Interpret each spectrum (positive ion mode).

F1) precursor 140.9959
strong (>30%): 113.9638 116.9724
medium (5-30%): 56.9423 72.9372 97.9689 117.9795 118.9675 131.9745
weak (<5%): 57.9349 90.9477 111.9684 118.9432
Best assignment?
Likely inorganic or metal-containing ion. Estimated probability 0.80. The spectrum may be mixed. It comes off at 4 s. Collision energy 30.

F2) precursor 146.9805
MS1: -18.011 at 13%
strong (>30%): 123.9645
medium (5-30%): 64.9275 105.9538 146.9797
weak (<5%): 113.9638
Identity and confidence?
Likely inorganic or metal-containing ion. Estimated probability 0.80. It comes off at 4 s. Collision energy 30.

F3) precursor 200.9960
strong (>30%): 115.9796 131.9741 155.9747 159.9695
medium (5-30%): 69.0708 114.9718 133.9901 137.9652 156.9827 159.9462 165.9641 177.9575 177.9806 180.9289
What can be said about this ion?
Likely inorganic or metal-containing ion. Estimated probability 0.80. The spectrum may be mixed. It comes off at 4 s. Collision energy 30.

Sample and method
Instrument: Thermo Orbitrap Exploris 120
Method: positive ion mode
Strain: isolate CR2
Group: thermophile
Material: sterilized milk culture
Treatment: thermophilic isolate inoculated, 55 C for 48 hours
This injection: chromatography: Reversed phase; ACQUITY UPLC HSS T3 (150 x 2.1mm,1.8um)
Data set: Community structure and metabolite profiles of psychrophiles and thermophiles in bovine raw milk from arid inland areas
